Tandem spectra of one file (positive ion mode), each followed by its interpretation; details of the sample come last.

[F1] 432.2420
81.0706 = 1196 (C6H9+)
95.0863 = 1228 (C7H11+)
99.0811 = 1377 (C6H11O+)
107.0862 = 1530 (C8H11+)
109.1017 = 2151 (C8H13+)
122.0275 = 10000 (C3H8NO2S+)
127.0394 = 3308 (C6H7O3+)
133.1016 = 3831 (C10H13+)
135.1172 = 1316 (C10H15+)
137.0462 = 2922
146.0274 = 1304 (C5H8NO2S+)
151.1123 = 2499 (C10H15O+)
164.0379 = 7417 (C5H10NO3S+)
251.2014 = 1809 (C16H27O2+ (loss of C5H11NO4S))
What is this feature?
Ion formula probably C21H38NO6S+. Confidence 0.59. RT 14.3 min.

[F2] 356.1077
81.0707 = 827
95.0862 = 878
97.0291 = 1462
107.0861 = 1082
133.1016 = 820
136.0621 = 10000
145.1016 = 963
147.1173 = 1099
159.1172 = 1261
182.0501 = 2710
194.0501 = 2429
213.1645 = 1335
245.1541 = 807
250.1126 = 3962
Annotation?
Low-mass fragments fit 159.1172 C12H15+, 147.1173 C11H15+, 145.1016 C11H13+, 133.1016 C10H13+, 107.0861 C8H11+, 97.0291 C5H5O2+, 95.0862 C7H11+, 81.0707 C6H9+. RT 14.4 min.

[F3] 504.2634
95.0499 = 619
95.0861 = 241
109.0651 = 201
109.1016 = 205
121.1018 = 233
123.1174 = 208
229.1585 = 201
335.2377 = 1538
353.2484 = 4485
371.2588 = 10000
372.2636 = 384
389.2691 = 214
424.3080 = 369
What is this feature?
Ion formula probably C24H42NO8S+. RT 14.4 min.

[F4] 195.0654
57.0709 = 826
93.0705 = 1007 (C7H9+ (loss of C3H2O4))
95.0861 = 1122 (C7H11+ (loss of C3O4))
109.1017 = 1959
111.0809 = 895 (C7H11O+ (loss of C3O3))
135.1171 = 1345
137.0965 = 828
139.0753 = 836 (C8H11O2+ (loss of C2O2))
145.0288 = 3755 (C9H5O2+ (loss of CH6O2))
149.1329 = 1464
163.0394 = 876 (C9H7O3+ (loss of CH4O))
167.1434 = 888
177.0551 = 10000 (C10H9O3+ (loss of H2O))
177.1269 = 872
Which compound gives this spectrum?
Likely formula C10H10O4 ([M+H]+, ion C10H11O4+). Confidence 0.90. RT 14.4 min.

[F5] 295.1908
67.0551 = 1300 (C5H7+)
81.0706 = 1958 (C6H9+)
83.0863 = 1440 (C6H11+)
95.0862 = 1509 (C7H11+)
99.0811 = 1523 (C6H11O+ (loss of C11H16O3))
121.1017 = 1475 (C9H13+ (loss of C8H14O4))
123.0445 = 10000 (C7H7O2+ (loss of C10H20O2))
135.1172 = 1517 (C10H15+ (loss of C7H12O4))
137.0600 = 4202 (C8H9O2+ (loss of C9H18O2))
151.1121 = 1686 (C10H15O+ (loss of C7H12O3))
163.0757 = 1716 (C10H11O2+ (loss of C7H16O2))
249.1853 = 2220 (C16H25O2+ (loss of CH2O2))
277.1804 = 8467 (C17H25O3+ (loss of H2O))
277.2165 = 4487
What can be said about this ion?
Likely formula C17H26O4 ([M+H]+, ion C17H27O4+). Confidence 0.89. RT 14.4 min.
Ranked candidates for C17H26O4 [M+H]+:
- O=C(O)CCCCCCCCCCc1cc(O)cc(O)c1 (in silico), p=17%
- 11-(3,4-dihydroxyphenyl)undecanoic acid, O=C(O)CCCCCCCCCCc1ccc(O)c(O)c1, p=8%
- not listed, p=75%

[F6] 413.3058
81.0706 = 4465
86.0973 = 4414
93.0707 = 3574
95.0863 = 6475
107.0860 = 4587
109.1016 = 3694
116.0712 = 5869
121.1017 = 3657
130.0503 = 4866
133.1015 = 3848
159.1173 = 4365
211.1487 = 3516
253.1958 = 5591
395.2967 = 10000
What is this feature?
Precursor loses H2O to 395.2967. Low-mass fragments fit 159.1173 C12H15+, 133.1015 C10H13+, 130.0503 C5H8NO3+, 121.1017 C9H13+, 116.0712 C5H10NO2+, 109.1016 C8H13+, 107.0860 C8H11+, 95.0863 C7H11+, 93.0707 C7H9+, 86.0973 C5H12N+, 81.0706 C6H9+. Commonly read as 86.0973 (leucine or isoleucine immonium), though other structures fit. RT 14.5 min.

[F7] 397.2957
55.0552 = 3259 (C4H7+)
71.0500 = 8306 (C4H7O+)
73.0656 = 3623 (C4H9O+)
81.0707 = 2788 (C6H9+)
83.0499 = 2705 (C5H7O+)
85.0655 = 3125 (C5H9O+)
93.0706 = 2145 (C7H9+)
95.0863 = 3616 (C7H11+)
107.0861 = 2184 (C8H11+)
113.0967 = 2330 (C7H13O+)
115.0759 = 10000 (C6H11O2+)
119.0860 = 2505 (C9H11+)
121.1018 = 1957 (C9H13+)
133.1017 = 2015 (C10H13+)
What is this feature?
Ion formula probably C23H41O5+. Confidence 0.89. RT 14.5 min.

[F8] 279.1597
57.0709 = 1760 (C4H9+)
67.0551 = 1014 (C5H7+)
81.0707 = 1854 (C6H9+ (loss of C10H14O4))
95.0862 = 2391 (C7H11+ (loss of C9H12O4))
107.0861 = 841 (C8H11+ (loss of C8H12O4))
109.1017 = 1523 (C8H13+ (loss of C8H10O4))
121.1018 = 617 (C9H13+ (loss of C7H10O4))
123.1172 = 715 (C9H15+ (loss of C7H8O4))
135.1173 = 719 (C10H15+ (loss of C6H8O4))
149.0238 = 10000 (C8H5O3+ (loss of C8H18O))
151.1483 = 786 (C11H19+ (loss of C5H4O4))
203.0704 = 685
233.0811 = 762
261.0765 = 1256
Identity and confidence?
Tentatively Dibutyl phthalate, CCCCOC(=O)c1ccccc1C(=O)OCCCC or a related isomer (C16H22O4, [M+H]+). Likely class: Benzene and substituted derivatives. Confidence 0.64. RT 14.5 min.
Ranked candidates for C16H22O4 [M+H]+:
- Dibutyl phthalate, CCCCOC(=O)c1ccccc1C(=O)OCCCC, p=64%
- Diisobutyl phthalate, CC(C)COC(=O)c1ccccc1C(=O)OCC(C)C, p=6%
- not listed, p=30%

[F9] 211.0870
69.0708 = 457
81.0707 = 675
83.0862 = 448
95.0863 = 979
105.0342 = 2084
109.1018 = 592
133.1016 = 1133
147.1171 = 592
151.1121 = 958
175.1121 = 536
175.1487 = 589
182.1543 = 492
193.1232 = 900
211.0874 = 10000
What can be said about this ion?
Ion formula probably C13H11N2O+. The call may need more than this one scan. RT 14.6 min.

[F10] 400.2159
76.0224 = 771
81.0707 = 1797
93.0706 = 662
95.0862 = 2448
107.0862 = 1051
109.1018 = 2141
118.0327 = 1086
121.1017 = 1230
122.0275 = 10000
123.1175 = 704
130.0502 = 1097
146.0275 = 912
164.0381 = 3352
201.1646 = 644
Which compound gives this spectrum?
Tentative formulas, best first: C20H34NO5S+ 0.74. If C20H34NO5S+: fragments: 201.1646 C15H21+, 164.0381 C5H10NO3S+, 146.0275 C5H8NO2S+, 130.0502 C5H8NO3+, 123.1175 C9H15+, 122.0275 C3H8NO2S+, 121.1017 C9H13+, 118.0327 C4H8NOS+, 109.1018 C8H13+, 107.0862 C8H11+, 95.0862 C7H11+, 93.0706 C7H9+, 81.0707 C6H9+, 76.0224 C2H6NS+. RT 14.6 min.

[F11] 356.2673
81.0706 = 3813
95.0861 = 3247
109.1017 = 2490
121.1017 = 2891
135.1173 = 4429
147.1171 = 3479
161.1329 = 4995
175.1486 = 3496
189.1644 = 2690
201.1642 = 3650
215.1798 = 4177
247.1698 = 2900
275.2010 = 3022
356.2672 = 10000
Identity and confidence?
Low-mass fragments fit 161.1329 C12H17+, 147.1171 C11H15+, 135.1173 C10H15+, 121.1017 C9H13+, 109.1017 C8H13+, 95.0861 C7H11+, 81.0706 C6H9+. RT 14.6 min.

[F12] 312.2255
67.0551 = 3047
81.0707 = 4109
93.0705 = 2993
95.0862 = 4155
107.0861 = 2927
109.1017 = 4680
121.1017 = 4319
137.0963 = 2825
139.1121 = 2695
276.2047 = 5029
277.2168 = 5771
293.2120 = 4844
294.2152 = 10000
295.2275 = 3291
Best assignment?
Ion formula probably C18H31O4+. What was isolated is the M+1 isotope of that ion. Confidence 0.77. RT 14.7 min.

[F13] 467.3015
69.0707 = 847 (C5H9+)
81.0707 = 1675 (C6H9+)
93.0705 = 958 (C7H9+)
95.0498 = 1287 (C6H7O+)
95.0862 = 1466 (C7H11+)
97.0654 = 1072 (C6H9O+)
103.0396 = 944 (C4H7O3+)
107.0862 = 1235 (C8H11+)
109.0654 = 10000 (C7H9O+)
109.1019 = 1075 (C8H13+)
121.1017 = 1455 (C9H13+)
149.1329 = 1158 (C11H17+)
209.1908 = 818 (C14H25O+)
305.2486 = 854 (C20H33O2+ (loss of C6H10O5))
Which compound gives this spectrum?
Ion formula probably C26H43O7+. This ion alone may not settle the call. Confidence 0.77. RT 14.7 min.

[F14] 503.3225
81.0707 = 1190 (C6H9+)
83.0863 = 792 (C6H11+)
93.0705 = 936 (C7H9+)
95.0498 = 1594 (C6H7O+)
95.0862 = 1312 (C7H11+)
107.0861 = 757 (C8H11+)
109.0653 = 10000 (C7H9O+)
109.1019 = 1136 (C8H13+)
121.1017 = 2367 (C9H13+)
149.1329 = 1703 (C11H17+)
209.1907 = 2026 (C14H25O+)
287.2373 = 789
305.2484 = 2235 (C20H33O2+ (loss of C6H14O7))
323.2591 = 660 (C20H35O3+ (loss of C6H12O6))
Best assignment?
Ion formula probably C26H47O9+. Confidence 0.63. RT 14.7 min.

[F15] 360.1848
76.0224 = 1967 (C2H6NS+)
81.0707 = 2177 (C6H9+)
84.0452 = 2277 (C4H6NO+)
95.0863 = 3079 (C7H11+)
118.0326 = 3433 (C4H8NOS+)
122.0275 = 4131 (C3H8NO2S+)
123.0445 = 3887 (C7H7O2+)
130.0504 = 10000 (C5H8NO3+)
146.0275 = 2427 (C5H8NO2S+)
164.0380 = 2051 (C5H10NO3S+ (loss of C12H20O2))
179.1436 = 3164 (C12H19O+ (loss of C5H11NO4S))
203.1439 = 1927 (C14H19O+ (loss of C3H11NO4S))
325.1803 = 2400
343.1914 = 3435
What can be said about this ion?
Ion formula probably C17H30NO5S+. Confidence 0.82. RT 14.7 min.

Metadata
Sample origin: Mus musculus
Instrument: Q-Exactive
Study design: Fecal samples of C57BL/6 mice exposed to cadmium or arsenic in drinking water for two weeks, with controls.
This injection: strain: C57BL/6; time: 2 weeks exposure; material: feces; medium: drinking water; method: nanoLC Q-Exactive positive DDA
Title: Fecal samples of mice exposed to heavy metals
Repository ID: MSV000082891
